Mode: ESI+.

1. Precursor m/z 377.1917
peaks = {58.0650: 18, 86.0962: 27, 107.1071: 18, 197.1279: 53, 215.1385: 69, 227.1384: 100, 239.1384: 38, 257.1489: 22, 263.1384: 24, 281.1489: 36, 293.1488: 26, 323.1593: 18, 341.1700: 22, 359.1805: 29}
Best ion formula, uncertain: C16H29N2O8+. Estimated probability 0.59. CE 28.
Peak assignments: 359.1805: C16H27N2O7+ loss of H2O; 341.1700: C16H25N2O6+ loss of 2 H2O; 323.1593: C16H23N2O5+ loss of 3 H2O; 293.1488: C15H21N2O4+ loss of CH8O4; 281.1489: C14H21N2O4+ loss of C2H8O4; 263.1384: C14H19N2O3+; 257.1489: C12H21N2O4+; 239.1384: C12H19N2O3+; 227.1384: C11H19N2O3+; 215.1385: C10H19N2O3+; 86.0962: C5H12N+; 58.0650: C3H8N+

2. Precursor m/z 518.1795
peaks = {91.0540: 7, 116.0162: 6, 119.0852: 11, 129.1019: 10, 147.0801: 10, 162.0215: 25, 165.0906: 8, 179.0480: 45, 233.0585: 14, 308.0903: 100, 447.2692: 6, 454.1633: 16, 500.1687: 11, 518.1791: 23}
Best ion formula, uncertain: C21H32N3O10S+. Class: Carboxylic acids and derivatives. Estimated probability 0.57. CE 28.
Peak assignments: 518.1791: C21H32N3O10S+ (precursor); 500.1687: C21H30N3O9S+ loss of H2O; 454.1633: C20H28N3O7S+ loss of CH2O2 + H2O; 308.0903: C10H18N3O6S+; 233.0585: C8H13N2O4S+; 179.0480: C5H11N2O3S+; 165.0906: C10H13O2+; 162.0215: C5H8NO3S+; 147.0801: C10H11O+; 129.1019: C6H13N2O+; 119.0852: C9H11+; 116.0162: C4H6NOS+; 91.0540: C7H7+

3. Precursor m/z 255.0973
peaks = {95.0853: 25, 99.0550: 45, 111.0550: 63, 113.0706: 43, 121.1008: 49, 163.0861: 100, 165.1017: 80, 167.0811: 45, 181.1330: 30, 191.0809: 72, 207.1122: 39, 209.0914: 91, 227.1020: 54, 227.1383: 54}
Best ion formula, uncertain: C11H15N2O5+. Estimated probability 0.78. CE 28.
Peak assignments: 227.1020: C10H15N2O4+ loss of CO; 209.0914: C10H13N2O3+ loss of CH2O2; 191.0809: C10H11N2O2+ loss of CH2O2 + H2O; 167.0811: C8H11N2O2+ loss of C3H4O3; 165.1017: C9H13N2O+ loss of C2H2O4; 163.0861: C9H11N2O+ loss of C2H4O4; 121.1008: C9H13+; 113.0706: C5H9N2O+; 111.0550: C5H7N2O+; 99.0550: C4H7N2O+; 95.0853: C7H11+

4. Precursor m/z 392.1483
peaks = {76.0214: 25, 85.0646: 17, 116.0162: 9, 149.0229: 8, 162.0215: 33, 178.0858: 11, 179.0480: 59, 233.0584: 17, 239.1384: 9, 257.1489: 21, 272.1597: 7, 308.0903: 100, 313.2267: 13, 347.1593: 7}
Best ion formula, uncertain: C15H26N3O7S+. Estimated probability 0.55. CE 28.
Peak assignments: 308.0903: C10H18N3O6S+ loss of C5H8O; 272.1597: C12H22N3O4+; 257.1489: C12H21N2O4+; 239.1384: C12H19N2O3+; 233.0584: C8H13N2O4S+; 179.0480: C5H11N2O3S+; 178.0858: C10H12NO2+; 162.0215: C5H8NO3S+; 149.0229: C8H5O3+; 116.0162: C4H6NOS+; 85.0646: C5H9O+; 76.0214: C2H6NS+
Chance of each structure for C15H25N3O7S [M+H]+: 0.37 S-(1-hydroxy-2-methylbut-3-en-2-yl)glutathione, C=CC(C)(CO)SCC(NC(=O)CCC(N)C(=O)O)C(=O)NCC(=O)O; 0.63 not listed

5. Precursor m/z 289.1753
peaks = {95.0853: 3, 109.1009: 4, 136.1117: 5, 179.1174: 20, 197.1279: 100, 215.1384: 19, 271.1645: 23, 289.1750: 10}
Best ion formula, uncertain: C13H25N2O5+. Estimated probability 0.54. CE 28.
Peak assignments: 289.1750: C13H25N2O5+ (precursor); 271.1645: C13H23N2O4+ loss of H2O; 215.1384: C10H19N2O3+ loss of C3H6O2; 179.1174: C10H15N2O+; 136.1117: C9H14N+

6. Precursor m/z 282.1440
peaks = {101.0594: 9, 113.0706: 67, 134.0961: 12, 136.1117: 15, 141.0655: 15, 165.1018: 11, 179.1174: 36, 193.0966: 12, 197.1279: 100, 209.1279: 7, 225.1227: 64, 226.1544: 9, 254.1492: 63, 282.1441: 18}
Best ion formula, uncertain: C13H20N3O4+. This ion alone may not settle the call. Estimated probability 0.75. CE 28.
Peak assignments: 282.1441: C13H20N3O4+ (precursor); 254.1492: C12H20N3O3+ loss of CO; 226.1544: C11H20N3O2+ loss of C2O2; 225.1227: C11H17N2O3+ loss of C2H3NO; 209.1279: C11H17N2O2+ loss of C2H3NO2; 193.0966: C10H13N2O2+ loss of C3H7NO2; 179.1174: C10H15N2O+; 165.1018: C9H13N2O+; 141.0655: C6H9N2O2+; 136.1117: C9H14N+; 134.0961: C9H12N+; 113.0706: C5H9N2O+; 101.0594: C5H9O2+

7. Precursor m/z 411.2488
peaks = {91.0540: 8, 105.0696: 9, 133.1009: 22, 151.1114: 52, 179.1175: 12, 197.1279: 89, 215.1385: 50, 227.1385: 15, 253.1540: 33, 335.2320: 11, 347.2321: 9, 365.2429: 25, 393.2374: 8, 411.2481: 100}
Best ion formula, uncertain: C21H35N2O6+. Estimated probability 0.82. CE 28.
Peak assignments: 411.2481: C21H35N2O6+ (precursor); 393.2374: C21H33N2O5+ loss of H2O; 365.2429: C20H33N2O4+ loss of CH2O2; 347.2321: C20H31N2O3+ loss of CH2O2 + H2O; 335.2320: C19H31N2O3+ loss of C2H4O3; 253.1540: C13H21N2O3+; 227.1385: C11H19N2O3+; 215.1385: C10H19N2O3+; 179.1175: C10H15N2O+; 151.1114: C10H15O+; 133.1009: C10H13+; 105.0696: C8H9+; 91.0540: C7H7+

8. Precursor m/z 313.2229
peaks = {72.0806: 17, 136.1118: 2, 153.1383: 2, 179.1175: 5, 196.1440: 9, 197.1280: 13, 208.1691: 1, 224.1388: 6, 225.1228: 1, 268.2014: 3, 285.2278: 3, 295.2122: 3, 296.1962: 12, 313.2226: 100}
Best ion formula, uncertain: C15H29N4O3+. Estimated probability 0.80. CE 28.
Peak assignments: 313.2226: C15H29N4O3+ (precursor); 296.1962: C15H26N3O3+ loss of NH3; 295.2122: C15H27N4O2+ loss of H2O; 285.2278: C14H29N4O2+ loss of CO; 268.2014: C14H26N3O2+ loss of CH3NO; 225.1228: C11H17N2O3+ loss of C4H12N2; 224.1388: C11H18N3O2+ loss of C4H11NO; 208.1691: C13H22NO+; 196.1440: C10H18N3O+; 179.1175: C10H15N2O+; 153.1383: C9H17N2+; 136.1118: C9H14N+; 72.0806: C4H10N+

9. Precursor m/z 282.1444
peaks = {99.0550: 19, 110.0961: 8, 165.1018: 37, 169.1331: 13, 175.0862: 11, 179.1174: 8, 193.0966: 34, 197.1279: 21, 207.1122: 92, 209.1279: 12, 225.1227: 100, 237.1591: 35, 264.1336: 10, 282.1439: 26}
Best ion formula, uncertain: C13H20N3O4+. Estimated probability 0.54. CE 28.
Peak assignments: 282.1439: C13H20N3O4+ (precursor); 264.1336: C13H18N3O3+ loss of H2O; 225.1227: C11H17N2O3+ loss of C2H3NO; 209.1279: C11H17N2O2+ loss of C2H3NO2; 207.1122: C11H15N2O2+ loss of C2H5NO2; 193.0966: C10H13N2O2+ loss of C3H7NO2; 179.1174: C10H15N2O+; 175.0862: C10H11N2O+; 169.1331: C9H17N2O+; 165.1018: C9H13N2O+; 110.0961: C7H12N+; 99.0550: C4H7N2O+

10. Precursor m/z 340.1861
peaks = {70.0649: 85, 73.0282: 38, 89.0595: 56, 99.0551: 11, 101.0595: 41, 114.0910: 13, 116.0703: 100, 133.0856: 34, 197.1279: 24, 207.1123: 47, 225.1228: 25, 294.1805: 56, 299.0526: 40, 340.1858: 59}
Best ion formula, uncertain: C16H26N3O5+. Estimated probability 0.81. CE 28.
Peak assignments: 340.1858: C16H26N3O5+ (precursor); 294.1805: C15H24N3O3+ loss of CH2O2; 225.1228: C11H17N2O3+; 207.1123: C11H15N2O2+; 133.0856: C6H13O3+; 116.0703: C5H10NO2+; 114.0910: C6H12NO+; 101.0595: C5H9O2+; 99.0551: C4H7N2O+; 89.0595: C4H9O2+; 73.0282: C3H5O2+; 70.0649: C4H8N+
Chance of each structure for C16H25N3O5 [M+H]+: 0.09 CC(C)CC(NC(=O)C1CCC(=O)N1)C(=O)N1CCCC1C(=O)O; 0.09 CCC(C)C(NC(=O)C1CCC(=O)N1)C(=O)N1CCCC1C(=O)O; 0.82 not listed

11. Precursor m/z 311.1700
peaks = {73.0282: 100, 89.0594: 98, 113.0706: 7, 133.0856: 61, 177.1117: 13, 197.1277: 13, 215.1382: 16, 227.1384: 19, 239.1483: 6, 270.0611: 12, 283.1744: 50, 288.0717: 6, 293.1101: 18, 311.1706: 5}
[M+H]+ of C13H26O8; best candidate, uncertain: O=COCCOCCOCCOCCOCCOCCO. Estimated probability 0.68. CE 28.
Peak assignments: 311.1706: C13H27O8+ (precursor); 283.1744: C12H27O7+ loss of CO; 239.1483: C10H23O6+ loss of C3H4O2; 177.1117: C8H17O4+; 133.0856: C6H13O3+; 89.0594: C4H9O2+; 73.0282: C3H5O2+
Chance of each structure for C13H26O8 [M+H]+: 0.68 O=COCCOCCOCCOCCOCCOCCO; 0.03 O=C(O)CCOCCOCCOCCOCCOCCO; 0.29 not listed

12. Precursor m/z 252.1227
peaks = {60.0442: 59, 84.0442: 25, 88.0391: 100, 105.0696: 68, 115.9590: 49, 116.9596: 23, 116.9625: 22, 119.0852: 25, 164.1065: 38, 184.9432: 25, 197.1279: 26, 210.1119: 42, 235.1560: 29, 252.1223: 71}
Best ion formula, uncertain: C13H18NO4+. Estimated probability 0.69. CE 28.
Peak assignments: 252.1223: C13H18NO4+ (precursor); 210.1119: C11H16NO3+ loss of C2H2O; 164.1065: C10H14NO+ loss of C3H4O3; 119.0852: C9H11+; 105.0696: C8H9+; 88.0391: C3H6NO2+; 84.0442: C4H6NO+; 60.0442: C2H6NO+
Chance of each structure for C13H17NO4 [M+H]+: 0.14 2-acetamido-3-(2,5-dimethylphenoxy)propanoic acid, CC(=O)NC(COc1cc(C)ccc1C)C(=O)O; 0.07 2-acetamido-3-(2,6-dimethylphenoxy)propanoic acid, CC(=O)NC(COc1c(C)cccc1C)C(=O)O; 0.79 not listed

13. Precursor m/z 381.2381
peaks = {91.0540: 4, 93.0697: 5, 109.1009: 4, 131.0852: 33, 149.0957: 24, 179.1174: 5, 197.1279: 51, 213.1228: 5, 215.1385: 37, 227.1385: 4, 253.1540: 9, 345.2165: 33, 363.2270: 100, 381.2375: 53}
Best ion formula, uncertain: C20H33N2O5+. Estimated probability 0.76. CE 28.
Peak assignments: 381.2375: C20H33N2O5+ (precursor); 363.2270: C20H31N2O4+ loss of H2O; 345.2165: C20H29N2O3+ loss of 2 H2O; 253.1540: C13H21N2O3+; 215.1385: C10H19N2O3+; 213.1228: C10H17N2O3+; 179.1174: C10H15N2O+; 149.0957: C10H13O+; 131.0852: C10H11+; 109.1009: C8H13+; 93.0697: C7H9+; 91.0540: C7H7+

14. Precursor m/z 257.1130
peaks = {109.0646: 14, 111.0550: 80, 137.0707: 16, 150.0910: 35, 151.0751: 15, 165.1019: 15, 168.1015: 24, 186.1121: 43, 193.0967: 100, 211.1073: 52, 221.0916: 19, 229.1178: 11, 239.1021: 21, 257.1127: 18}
Best ion formula, uncertain: C11H17N2O5+. Estimated probability 0.87. CE 28.
Peak assignments: 257.1127: C11H17N2O5+ (precursor); 239.1021: C11H15N2O4+ loss of H2O; 229.1178: C10H17N2O4+ loss of CO; 221.0916: C11H13N2O3+ loss of 2 H2O; 211.1073: C10H15N2O3+ loss of CH2O2; 193.0967: C10H13N2O2+ loss of CH2O2 + H2O; 186.1121: C9H16NO3+ loss of C2HNO2; 168.1015: C9H14NO2+ loss of C2H3NO3; 165.1019: C9H13N2O+ loss of C2H4O4; 151.0751: C9H11O2+; 150.0910: C9H12NO+; 137.0707: C7H9N2O+; 111.0550: C5H7N2O+; 109.0646: C7H9O+

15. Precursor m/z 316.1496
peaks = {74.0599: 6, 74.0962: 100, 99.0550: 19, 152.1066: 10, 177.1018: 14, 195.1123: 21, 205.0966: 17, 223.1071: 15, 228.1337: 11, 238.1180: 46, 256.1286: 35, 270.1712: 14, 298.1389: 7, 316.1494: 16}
Best ion formula, uncertain: C13H22N3O6+. Estimated probability 0.52. CE 28.
Peak assignments: 316.1494: C13H22N3O6+ (precursor); 298.1389: C13H20N3O5+ loss of H2O; 256.1286: C11H18N3O4+ loss of C2H4O2; 238.1180: C11H16N3O3+ loss of C2H6O3; 228.1337: C10H18N3O3+ loss of C3H4O3; 223.1071: C11H15N2O3+ loss of C2H7NO3; 205.0966: C11H13N2O2+; 195.1123: C10H15N2O2+; 177.1018: C10H13N2O+; 152.1066: C9H14NO+; 99.0550: C4H7N2O+; 74.0962: C4H12N+; 74.0599: C3H8NO+

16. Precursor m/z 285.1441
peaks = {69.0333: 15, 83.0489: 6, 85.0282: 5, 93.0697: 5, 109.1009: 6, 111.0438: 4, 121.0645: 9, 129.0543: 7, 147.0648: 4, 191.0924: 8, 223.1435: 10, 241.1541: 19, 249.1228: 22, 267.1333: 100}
C13H21N2O5+; most likely C13H20N2O5 as [M+H]+. No structure assigned. Estimated probability 0.75. CE 28.
Peak assignments: 267.1333: C13H19N2O4+ loss of H2O; 249.1228: C13H17N2O3+ loss of 2 H2O; 241.1541: C12H21N2O3+ loss of CO2; 223.1435: C12H19N2O2+ loss of CH2O3; 129.0543: C6H9O3+; 121.0645: C8H9O+; 111.0438: C6H7O2+; 109.1009: C8H13+; 93.0697: C7H9+; 85.0282: C4H5O2+; 83.0489: C5H7O+; 69.0333: C4H5O+

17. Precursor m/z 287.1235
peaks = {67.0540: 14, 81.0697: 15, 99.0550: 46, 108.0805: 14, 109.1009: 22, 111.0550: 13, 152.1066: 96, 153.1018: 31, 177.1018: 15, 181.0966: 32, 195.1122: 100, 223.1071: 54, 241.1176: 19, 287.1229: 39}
Best ion formula, uncertain: C12H19N2O6+. Estimated probability 0.57. CE 28.
Peak assignments: 287.1229: C12H19N2O6+ (precursor); 241.1176: C11H17N2O4+ loss of CH2O2; 223.1071: C11H15N2O3+ loss of CH2O2 + H2O; 195.1122: C10H15N2O2+ loss of C2H4O4; 181.0966: C9H13N2O2+; 177.1018: C10H13N2O+; 153.1018: C8H13N2O+; 152.1066: C9H14NO+; 111.0550: C5H7N2O+; 109.1009: C8H13+; 108.0805: C7H10N+; 99.0550: C4H7N2O+; 81.0697: C6H9+; 67.0540: C5H7+

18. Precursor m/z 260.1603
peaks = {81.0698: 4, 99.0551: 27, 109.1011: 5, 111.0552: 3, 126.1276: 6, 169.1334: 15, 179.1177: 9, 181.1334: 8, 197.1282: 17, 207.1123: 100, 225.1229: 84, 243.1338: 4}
Best ion formula, uncertain: C11H22N3O4+. Estimated probability 0.68. CE 28.
Peak assignments: 243.1338: C11H19N2O4+ loss of NH3; 225.1229: C11H17N2O3+ loss of H2O + NH3; 207.1123: C11H15N2O2+ loss of 2 H2O + NH3; 181.1334: C10H17N2O+ loss of CH5NO3; 179.1177: C10H15N2O+ loss of CH7NO3; 169.1334: C9H17N2O+ loss of C2H5NO3; 126.1276: C8H16N+; 109.1011: C8H13+; 99.0551: C4H7N2O+

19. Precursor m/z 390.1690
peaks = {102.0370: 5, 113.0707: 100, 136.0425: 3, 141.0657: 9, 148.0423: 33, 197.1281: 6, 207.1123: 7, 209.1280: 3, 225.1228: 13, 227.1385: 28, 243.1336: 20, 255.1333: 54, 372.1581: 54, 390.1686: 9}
Best ion formula, uncertain: C16H28N3O6S+. Estimated probability 0.54. CE 28.
Peak assignments: 390.1686: C16H28N3O6S+ (precursor); 372.1581: C16H26N3O5S+ loss of H2O; 255.1333: C12H19N2O4+; 243.1336: C11H19N2O4+; 227.1385: C11H19N2O3+; 225.1228: C11H17N2O3+; 207.1123: C11H15N2O2+; 148.0423: C5H10NO2S+; 141.0657: C6H9N2O2+; 113.0707: C5H9N2O+; 102.0370: C4H8NS+

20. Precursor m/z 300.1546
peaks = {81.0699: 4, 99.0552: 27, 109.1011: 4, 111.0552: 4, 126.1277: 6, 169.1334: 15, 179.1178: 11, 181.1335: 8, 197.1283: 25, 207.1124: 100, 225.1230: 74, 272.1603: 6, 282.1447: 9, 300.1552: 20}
Best ion formula, uncertain: C13H22N3O5+. Estimated probability 0.71. CE 28.
Peak assignments: 300.1552: C13H22N3O5+ (precursor); 282.1447: C13H20N3O4+ loss of H2O; 272.1603: C12H22N3O4+ loss of CO; 225.1230: C11H17N2O3+ loss of C2H5NO2; 207.1124: C11H15N2O2+ loss of C2H7NO3; 181.1335: C10H17N2O+; 179.1178: C10H15N2O+; 169.1334: C9H17N2O+; 126.1277: C8H16N+; 109.1011: C8H13+; 99.0552: C4H7N2O+; 81.0699: C6H9+

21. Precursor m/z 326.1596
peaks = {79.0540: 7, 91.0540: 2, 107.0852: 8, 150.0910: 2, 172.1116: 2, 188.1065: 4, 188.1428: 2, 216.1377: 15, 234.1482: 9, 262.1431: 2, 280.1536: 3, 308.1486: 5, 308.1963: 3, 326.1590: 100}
Best ion formula, uncertain: C16H24NO6+. Estimated probability 0.77. CE 28.
Peak assignments: 326.1590: C16H24NO6+ (precursor); 308.1486: C16H22NO5+ loss of H2O; 280.1536: C15H22NO4+ loss of CH2O2; 262.1431: C15H20NO3+ loss of CH2O2 + H2O; 234.1482: C14H20NO2+ loss of C2H4O4; 216.1377: C14H18NO+; 188.1428: C13H18N+; 188.1065: C12H14NO+; 172.1116: C12H14N+; 150.0910: C9H12NO+; 107.0852: C8H11+; 91.0540: C7H7+; 79.0540: C6H7+

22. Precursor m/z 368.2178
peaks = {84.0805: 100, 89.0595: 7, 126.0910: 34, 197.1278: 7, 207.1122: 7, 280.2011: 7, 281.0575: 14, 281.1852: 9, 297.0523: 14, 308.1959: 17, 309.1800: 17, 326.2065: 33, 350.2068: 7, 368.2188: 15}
Best ion formula, uncertain: C18H30N3O5+. Estimated probability 0.59. CE 28.
Peak assignments: 368.2188: C18H30N3O5+ (precursor); 350.2068: C18H28N3O4+ loss of H2O; 326.2065: C16H28N3O4+ loss of C2H2O; 309.1800: C16H25N2O4+ loss of C2H5NO; 308.1959: C16H26N3O3+ loss of C2H4O2; 281.1852: C15H25N2O3+ loss of C3H5NO2; 280.2011: C15H26N3O2+ loss of C3H4O3; 207.1122: C11H15N2O2+; 126.0910: C7H12NO+; 84.0805: C5H10N+

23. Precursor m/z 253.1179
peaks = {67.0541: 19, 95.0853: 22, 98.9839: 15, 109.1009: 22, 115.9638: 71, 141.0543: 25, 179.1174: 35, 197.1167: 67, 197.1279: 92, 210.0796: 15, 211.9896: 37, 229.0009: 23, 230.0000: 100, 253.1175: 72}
The ion is C12H17N2O4+. This ion alone may not settle the call. Estimated probability 0.95. CE 28.
Peak assignments: 253.1175: C12H17N2O4+ (precursor); 179.1174: C10H15N2O+ loss of C2H2O3; 141.0543: C7H9O3+; 109.1009: C8H13+; 95.0853: C7H11+; 67.0541: C5H7+

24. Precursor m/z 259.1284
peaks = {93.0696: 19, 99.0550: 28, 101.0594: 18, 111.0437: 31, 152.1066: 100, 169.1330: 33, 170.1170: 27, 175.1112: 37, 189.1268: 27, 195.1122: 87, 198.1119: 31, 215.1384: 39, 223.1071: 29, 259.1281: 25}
Best ion formula, uncertain: C11H19N2O5+. Estimated probability 0.81. CE 28.
Peak assignments: 259.1281: C11H19N2O5+ (precursor); 223.1071: C11H15N2O3+ loss of 2 H2O; 215.1384: C10H19N2O3+ loss of CO2; 198.1119: C10H16NO3+ loss of CH3NO2; 195.1122: C10H15N2O2+ loss of CH2O2 + H2O; 170.1170: C9H16NO2+ loss of C2H3NO3; 169.1330: C9H17N2O+ loss of C2H2O4; 152.1066: C9H14NO+; 111.0437: C6H7O2+; 101.0594: C5H9O2+; 99.0550: C4H7N2O+; 93.0696: C7H9+

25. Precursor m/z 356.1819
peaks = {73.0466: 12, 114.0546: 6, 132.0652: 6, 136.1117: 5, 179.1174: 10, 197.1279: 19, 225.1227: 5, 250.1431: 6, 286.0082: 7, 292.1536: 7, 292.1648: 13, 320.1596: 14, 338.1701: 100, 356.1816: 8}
Best ion formula, uncertain: C16H26N3O6+. Estimated probability 0.56. CE 28.
Peak assignments: 356.1816: C16H26N3O6+ (precursor); 338.1701: C16H24N3O5+ loss of H2O; 320.1596: C16H22N3O4+ loss of 2 H2O; 292.1648: C15H22N3O3+ loss of CH2O2 + H2O; 250.1431: C14H20NO3+; 225.1227: C11H17N2O3+; 179.1174: C10H15N2O+; 136.1117: C9H14N+; 132.0652: C5H10NO3+; 114.0546: C5H8NO2+

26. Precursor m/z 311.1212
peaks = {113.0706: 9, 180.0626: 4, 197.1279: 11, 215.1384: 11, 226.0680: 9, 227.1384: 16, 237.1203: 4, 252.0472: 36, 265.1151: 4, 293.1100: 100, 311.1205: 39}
Best ion formula, uncertain: C14H19N2O6+. The call may need more than this one scan. CE 28.

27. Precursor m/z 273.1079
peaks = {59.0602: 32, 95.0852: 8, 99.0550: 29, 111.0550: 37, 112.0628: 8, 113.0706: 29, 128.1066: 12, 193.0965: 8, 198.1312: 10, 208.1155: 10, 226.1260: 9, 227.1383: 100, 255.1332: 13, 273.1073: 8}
Best ion formula, uncertain: C11H17N2O6+. This ion alone may not settle the call. Estimated probability 0.73. CE 28.
Peak assignments: 273.1073: C11H17N2O6+ (precursor); 193.0965: C10H13N2O2+ loss of CH4O4; 128.1066: C7H14NO+; 113.0706: C5H9N2O+; 111.0550: C5H7N2O+; 99.0550: C4H7N2O+; 95.0852: C7H11+; 59.0602: C2H7N2+

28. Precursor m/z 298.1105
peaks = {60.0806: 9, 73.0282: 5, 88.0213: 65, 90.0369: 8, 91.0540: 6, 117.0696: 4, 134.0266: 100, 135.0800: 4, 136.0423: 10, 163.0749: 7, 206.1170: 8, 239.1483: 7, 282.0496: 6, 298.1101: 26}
Best ion formula, uncertain: C14H20NO4S+. Estimated probability 0.54. CE 28.
Peak assignments: 298.1101: C14H20NO4S+ (precursor); 206.1170: C12H16NO2+ loss of C2H4O2S; 163.0749: C10H11O2+; 136.0423: C4H10NO2S+; 135.0800: C9H11O+; 134.0266: C4H8NO2S+; 117.0696: C9H9+; 91.0540: C7H7+; 90.0369: C3H8NS+; 88.0213: C3H6NS+; 73.0282: C3H5O2+; 60.0806: C3H10N+

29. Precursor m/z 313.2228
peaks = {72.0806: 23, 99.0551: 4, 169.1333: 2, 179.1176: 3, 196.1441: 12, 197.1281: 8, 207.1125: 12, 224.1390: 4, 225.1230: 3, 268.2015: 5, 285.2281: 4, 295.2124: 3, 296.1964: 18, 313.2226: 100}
Best ion formula, uncertain: C15H29N4O3+. Estimated probability 0.80. CE 28.
Peak assignments: 313.2226: C15H29N4O3+ (precursor); 296.1964: C15H26N3O3+ loss of NH3; 295.2124: C15H27N4O2+ loss of H2O; 285.2281: C14H29N4O2+ loss of CO; 268.2015: C14H26N3O2+ loss of CH3NO; 225.1230: C11H17N2O3+ loss of C4H12N2; 224.1390: C11H18N3O2+ loss of C4H11NO; 196.1441: C10H18N3O+; 179.1176: C10H15N2O+; 169.1333: C9H17N2O+; 99.0551: C4H7N2O+; 72.0806: C4H10N+
